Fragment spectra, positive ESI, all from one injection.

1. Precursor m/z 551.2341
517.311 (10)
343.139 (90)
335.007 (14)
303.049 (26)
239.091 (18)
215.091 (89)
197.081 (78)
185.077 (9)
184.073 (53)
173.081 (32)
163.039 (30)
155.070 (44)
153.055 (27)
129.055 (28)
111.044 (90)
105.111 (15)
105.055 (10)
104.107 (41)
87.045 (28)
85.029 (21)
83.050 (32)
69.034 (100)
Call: Low-mass fragments fit 155.070 C8H11O3+, 153.055 C8H9O3+, 129.055 C6H9O3+, 111.044 C6H7O2+, 105.055 C4H9O3+, 104.107 C5H14NO+, 87.045 C4H7O2+, 85.029 C4H5O2+, 83.050 C5H7O+, 69.034 C4H5O+. Possible markers: 104.107 (choline). Observed at 6.7 min.

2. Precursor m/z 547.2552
547.254 (45) <precursor>
529.244 (25) <C29H37O9+ (H2O lost)>
385.201 (48) <C23H29O5+ (C6H10O5 lost)>
367.191 (64) <C23H27O4+ (C6H12O6 lost)>
349.180 (33) <C23H25O3+ (C6H14O7 lost)>
339.195 (38) <C22H27O3+>
321.185 (71) <C22H25O2+>
293.190 (29) <C21H25O+>
265.195 (20) <C20H25+>
253.195 (36) <C19H25+>
185.132 (24) <C14H17+>
183.117 (19) <C14H15+>
173.133 (27) <C13H17+>
171.116 (20) <C13H15+>
165.054 (51) <C9H9O3+>
159.117 (30) <C12H15+>
145.101 (100) <C11H13+>
135.044 (54) <C8H7O2+>
131.085 (43) <C10H11+>
127.039 (23) <C6H7O3+>
125.060 (25) <C7H9O2+>
109.029 (23) <C6H5O2+>
Call: Best ion formula, uncertain: C29H39O10+. Confidence 0.83. Observed at 6.8 min.

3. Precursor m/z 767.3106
767.309 (100) <precursor>
723.321 (87) <C34H52NaO15+ (CO2 lost)>
681.310 (18) <C32H50NaO14+ (C3H2O3 lost)>
623.266 (14) <C29H44NaO13+ (C6H8O4 lost)>
529.558 (5)
523.215 (17) <C24H36NaO11+>
519.258 (21)
503.263 (10)
442.911 (5)
441.171 (10)
429.170 (6)
419.195 (5)
397.181 (8) <C27H25O3+>
289.052 (6)
233.821 (5)
187.238 (6)
163.039 (11) <C9H7O3+>
114.852 (4)
83.050 (7) <C5H7O+>
Call: Best ion formula, uncertain: C35H52NaO17+. Confidence 0.68. Observed at 6.8 min.

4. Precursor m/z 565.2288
529.138 (4)
511.124 (7)
481.116 (5)
427.104 (12)
411.092 (23) <C18H19O11+ (C10H18O lost)>
409.093 (14)
391.083 (6)
385.201 (7) <C23H29O5+ (C5H8O7 lost)>
379.081 (10)
367.189 (4)
335.051 (5)
335.011 (8)
325.070 (4)
321.184 (4)
181.050 (9) <C9H9O4+>
163.039 (100) <C9H7O3+>
137.133 (13) <C10H17+>
135.044 (5) <C8H7O2+>
127.039 (10) <C6H7O3+>
109.029 (8) <C6H5O2+>
95.086 (4)
81.070 (11) <C6H9+>
Call: Best ion formula, uncertain: C28H37O12+. Confidence 0.61. Observed at 6.9 min.

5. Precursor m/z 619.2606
343.139 (100) <C16H23O8+>
257.102 (7) <C12H17O6+>
239.092 (10) <C12H15O5+>
221.081 (6) <C12H13O4+>
197.080 (15) <C10H13O4+>
179.070 (9) <C10H11O3+>
175.060 (3)
163.039 (8) <C9H7O3+>
157.050 (12) <C7H9O4+>
155.070 (8) <C8H11O3+>
153.055 (75) <C8H9O3+>
151.076 (4)
129.055 (7) <C6H9O3+>
127.040 (5) <C6H7O3+>
125.060 (6) <C7H9O2+>
121.065 (5) <C8H9O+>
111.044 (73) <C6H7O2+>
97.029 (3)
95.050 (4)
85.029 (7) <C4H5O2+>
83.050 (25) <C5H7O+>
69.034 (33) <C4H5O+>
Call: Best ion formula, uncertain: C28H43O15+. Confidence 0.51. Observed at 6.9 min.

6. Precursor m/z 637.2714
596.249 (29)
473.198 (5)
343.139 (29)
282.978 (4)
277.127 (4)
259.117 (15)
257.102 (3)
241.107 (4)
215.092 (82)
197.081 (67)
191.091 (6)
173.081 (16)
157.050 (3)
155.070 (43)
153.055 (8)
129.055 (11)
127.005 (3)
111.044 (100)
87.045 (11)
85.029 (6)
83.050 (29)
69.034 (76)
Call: Low-mass fragments fit 173.081 C8H13O4+, 155.070 C8H11O3+, 153.055 C8H9O3+, 129.055 C6H9O3+, 111.044 C6H7O2+, 87.045 C4H7O2+, 85.029 C4H5O2+, 83.050 C5H7O+. Observed at 6.9 min.

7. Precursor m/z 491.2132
335.048 (2)
335.011 (4)
259.116 (3)
215.092 (58) <C10H15O5+>
197.081 (34) <C10H13O4+>
191.091 (4)
173.080 (7) <C8H13O4+>
155.070 (24) <C8H11O3+>
129.055 (15) <C6H9O3+>
111.044 (32) <C6H7O2+>
105.055 (3)
87.045 (14) <C4H7O2+>
85.029 (10) <C4H5O2+>
83.050 (32) <C5H7O+>
69.034 (100) <C4H5O+>
Call: Likely formula C22H34O12 ([M+H]+, ion C22H35O12+). Confidence 0.73. Observed at 7.0 min.

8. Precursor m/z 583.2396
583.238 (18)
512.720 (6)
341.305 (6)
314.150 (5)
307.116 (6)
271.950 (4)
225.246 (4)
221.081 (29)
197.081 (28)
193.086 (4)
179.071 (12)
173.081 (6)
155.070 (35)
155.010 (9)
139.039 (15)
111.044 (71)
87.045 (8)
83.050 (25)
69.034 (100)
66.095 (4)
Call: Low-mass fragments fit 173.081 C8H13O4+, 139.039 C7H7O3+, 111.044 C6H7O2+, 87.045 C4H7O2+, 83.050 C5H7O+. Observed at 7.0 min.

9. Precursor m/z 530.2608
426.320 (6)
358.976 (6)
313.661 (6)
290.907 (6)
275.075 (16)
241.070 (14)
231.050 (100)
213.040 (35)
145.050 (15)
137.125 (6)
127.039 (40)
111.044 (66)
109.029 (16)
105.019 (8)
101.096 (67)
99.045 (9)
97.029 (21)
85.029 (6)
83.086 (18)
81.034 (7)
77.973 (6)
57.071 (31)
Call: Ranked ion formulas (unconfirmed): C25H40NO11+ (score 0.55, explains 68%). If right, neutral C25H36O11, [M+NH4]+. Assuming C25H40NO11+: main product ions: 241.070 C11H13O6+, 231.050 C9H11O7+, 213.040 C9H9O6+, 145.050 C6H9O4+, 127.039 C6H7O3+, 111.044 C6H7O2+, 109.029 C6H5O2+, 105.019 C3H5O4+, 101.096 C6H13O+, 99.045 C5H7O2+, 97.029 C5H5O2+, 85.029 C4H5O2+, 83.086 C6H11+, 81.034 C5H5O+, 57.071 C4H9+. Observed at 7.0 min.

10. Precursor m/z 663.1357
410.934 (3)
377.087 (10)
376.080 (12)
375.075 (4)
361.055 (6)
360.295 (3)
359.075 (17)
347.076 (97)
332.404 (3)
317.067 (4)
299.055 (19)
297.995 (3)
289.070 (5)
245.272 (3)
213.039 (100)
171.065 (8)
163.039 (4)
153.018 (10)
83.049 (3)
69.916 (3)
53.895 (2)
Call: Ranked ion formulas (unconfirmed): C33H27O15+ (score 0.82, explains 83%). If right, neutral C33H26O15, [M+H]+. Assuming C33H27O15+: main product ions: 377.087 C18H17O9+, 361.055 C17H13O9+, 359.075 C18H15O8+, 347.076 C17H15O8+, 299.055 C16H11O6+, 289.070 C15H13O6+, 213.039 C9H9O6+, 171.065 C8H11O4+, 153.018 C7H5O4+. Observed at 7.1 min.

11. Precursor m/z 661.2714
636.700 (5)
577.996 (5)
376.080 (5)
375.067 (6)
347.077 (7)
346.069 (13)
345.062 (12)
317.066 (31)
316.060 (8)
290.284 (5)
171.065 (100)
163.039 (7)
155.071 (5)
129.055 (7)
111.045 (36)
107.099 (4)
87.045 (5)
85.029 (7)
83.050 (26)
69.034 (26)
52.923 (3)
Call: Low-mass fragments fit 155.071 C8H11O3+, 129.055 C6H9O3+, 111.045 C6H7O2+, 85.029 C4H5O2+, 83.050 C5H7O+. Observed at 7.1 min.

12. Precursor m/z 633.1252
615.111 (4)
391.801 (2)
347.076 (16) <C17H15O8+>
346.070 (16) <C17H14O8+•>
345.061 (5) <C17H13O8+>
335.023 (8)
334.986 (4)
331.044 (3)
329.066 (9) <C17H13O7+>
328.057 (6)
317.066 (100) <C16H13O7+>
303.051 (2)
302.044 (3)
299.055 (30) <C16H11O6+>
289.070 (9) <C15H13O6+>
287.055 (4) <C15H11O6+>
284.088 (2)
259.060 (2)
183.029 (23) <C8H7O5+>
163.039 (3)
155.969 (2)
153.019 (10) <C7H5O4+>
Call: Best ion formula, uncertain: C32H25O14+. Confidence 0.71. Observed at 7.1 min.

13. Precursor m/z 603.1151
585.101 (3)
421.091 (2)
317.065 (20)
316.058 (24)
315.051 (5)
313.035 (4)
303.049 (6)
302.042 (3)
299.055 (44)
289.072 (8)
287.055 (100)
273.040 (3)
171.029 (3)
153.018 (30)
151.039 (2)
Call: Ranked ion formulas (unconfirmed): C31H23O13+ (score 0.85, explains 91%). If right, neutral C31H22O13, [M+H]+. Assuming C31H23O13+: main product ions: 317.065 C16H13O7+, 315.051 C16H11O7+, 299.055 C16H11O6+, 289.072 C15H13O6+, 287.055 C15H11O6+, 153.018 C7H5O4+. Observed at 7.2 min.

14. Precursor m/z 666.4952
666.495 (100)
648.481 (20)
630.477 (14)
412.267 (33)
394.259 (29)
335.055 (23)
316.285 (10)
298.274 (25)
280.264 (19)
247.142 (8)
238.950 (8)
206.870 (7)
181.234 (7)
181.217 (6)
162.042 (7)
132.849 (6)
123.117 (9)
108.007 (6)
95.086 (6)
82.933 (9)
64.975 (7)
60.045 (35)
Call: Low-mass fragments fit 162.042 C6H4N5O+, 123.117 C9H15+, 95.086 C7H11+. Observed at 7.2 min.

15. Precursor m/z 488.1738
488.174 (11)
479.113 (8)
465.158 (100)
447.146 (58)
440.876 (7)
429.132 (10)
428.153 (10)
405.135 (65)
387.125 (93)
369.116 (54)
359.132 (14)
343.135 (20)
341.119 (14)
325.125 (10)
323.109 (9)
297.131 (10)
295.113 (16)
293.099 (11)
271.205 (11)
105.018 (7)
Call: Neutral losses: C2H4O2 to 428.153, C5H7NO3 to 359.132. Low-mass fragments fit 105.018 C3H5O4+. Observed at 7.3 min.

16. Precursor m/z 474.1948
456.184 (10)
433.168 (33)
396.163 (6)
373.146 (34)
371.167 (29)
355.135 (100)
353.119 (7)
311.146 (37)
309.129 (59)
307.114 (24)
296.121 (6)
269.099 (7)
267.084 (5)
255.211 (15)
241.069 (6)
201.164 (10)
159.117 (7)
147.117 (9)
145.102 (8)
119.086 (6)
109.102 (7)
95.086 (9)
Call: Low-mass fragments fit 159.117 C12H15+, 147.117 C11H15+, 145.102 C11H13+, 119.086 C9H11+, 109.102 C8H13+, 95.086 C7H11+. Observed at 7.3 min.

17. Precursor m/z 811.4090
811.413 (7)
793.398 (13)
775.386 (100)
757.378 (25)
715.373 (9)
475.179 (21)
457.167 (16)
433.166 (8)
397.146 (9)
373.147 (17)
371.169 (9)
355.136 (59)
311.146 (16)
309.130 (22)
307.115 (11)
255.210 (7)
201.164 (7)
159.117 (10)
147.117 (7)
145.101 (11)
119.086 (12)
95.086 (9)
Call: Neutral losses: H2O to 793.398, 3 H2O to 757.378. Low-mass fragments fit 159.117 C12H15+, 147.117 C11H15+, 145.101 C11H13+, 119.086 C9H11+, 95.086 C7H11+. Observed at 7.3 min.

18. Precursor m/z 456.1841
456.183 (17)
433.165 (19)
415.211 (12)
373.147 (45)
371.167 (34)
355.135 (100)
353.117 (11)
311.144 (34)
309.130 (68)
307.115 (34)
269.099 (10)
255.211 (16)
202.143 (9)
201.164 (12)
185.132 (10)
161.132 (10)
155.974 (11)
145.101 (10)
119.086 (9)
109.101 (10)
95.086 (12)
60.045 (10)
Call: Low-mass fragments fit 119.086 C9H11+, 109.101 C8H13+, 95.086 C7H11+. Observed at 7.3 min.

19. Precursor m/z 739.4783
361.237 (42) <C22H33O4+>
343.227 (45) <C22H31O3+>
301.216 (28) <C20H29O2+>
283.205 (48) <C20H27O+>
265.195 (27) <C20H25+>
255.211 (100) <C19H27+>
241.195 (10) <C18H25+>
199.148 (18) <C15H19+>
187.148 (28) <C14H19+>
185.133 (26) <C14H17+>
173.132 (11) <C13H17+>
171.117 (14) <C13H15+>
161.133 (11) <C12H17+>
159.117 (34) <C12H15+>
157.101 (12) <C12H13+>
145.101 (28) <C11H13+>
131.085 (14) <C10H11+>
119.086 (19) <C9H11+>
109.102 (17) <C8H13+>
107.086 (13) <C8H11+>
95.086 (11) <C7H11+>
83.086 (14) <C6H11+>
Call: Best ion formula, uncertain: C44H67O9+. Another ion of the same compound would help confirm this. Confidence 0.70. Observed at 7.3 min.

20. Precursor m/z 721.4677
361.238 (32) <C22H33O4+>
343.227 (37) <C22H31O3+>
301.216 (38) <C20H29O2+>
283.206 (56) <C20H27O+>
265.196 (28) <C20H25+>
255.211 (100) <C19H27+>
241.196 (16) <C18H25+>
199.148 (27) <C15H19+>
187.148 (35) <C14H19+>
185.133 (31) <C14H17+>
173.133 (15) <C13H17+>
171.117 (19) <C13H15+>
161.133 (15) <C12H17+>
159.117 (48) <C12H15+>
157.101 (11) <C12H13+>
145.101 (33) <C11H13+>
131.086 (15) <C10H11+>
119.086 (24) <C9H11+>
109.101 (16) <C8H13+>
107.086 (14) <C8H11+>
95.086 (14) <C7H11+>
83.086 (21) <C6H11+>
Call: Best ion formula, uncertain: C44H65O8+. Confidence 0.72. Observed at 7.3 min.

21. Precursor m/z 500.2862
368.860 (7)
327.143 (10) <C16H23O7+ (C9H19NO2 lost)>
320.085 (16)
319.082 (10)
168.120 (6)
164.042 (44)
163.039 (100) <C9H7O3+>
111.081 (6) <C7H11O+>
94.051 (6)
83.050 (43) <C5H7O+>
82.933 (7)
Call: Best ion formula, uncertain: C25H42NO9+. Confidence 0.74. Observed at 7.4 min.

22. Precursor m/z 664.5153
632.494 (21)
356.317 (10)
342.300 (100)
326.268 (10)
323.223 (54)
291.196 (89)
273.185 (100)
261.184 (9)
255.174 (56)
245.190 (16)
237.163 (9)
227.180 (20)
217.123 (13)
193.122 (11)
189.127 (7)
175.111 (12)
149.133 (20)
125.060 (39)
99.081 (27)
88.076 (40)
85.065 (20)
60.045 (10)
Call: Ranked ion formulas (unconfirmed): C39H70NO7+ (score 0.87, explains 90%). If right, neutral C39H69NO7, [M+H]+. Assuming C39H70NO7+: peaks explained: 356.317 C21H42NO3+, 342.300 C20H40NO3+, 326.268 C19H36NO3+, 323.223 C19H31O4+, 291.196 C18H27O3+, 273.185 C18H25O2+, 255.174 C18H23O+, 245.190 C17H25O+, 237.163 C18H21+, 227.180 C17H23+, 217.123 C14H17O2+, 193.122 C12H17O2+, 189.127 C13H17O+, 175.111 C12H15O+, 149.133 C11H17+, 125.060 C7H9O2+, 99.081 C6H11O+, 88.076 C4H10NO+, 85.065 C5H9O+, 60.045 C2H6NO+. Observed at 7.5 min.

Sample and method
Species: Euthamia graminifolia
MS platform: Orbitrap Fusion
Run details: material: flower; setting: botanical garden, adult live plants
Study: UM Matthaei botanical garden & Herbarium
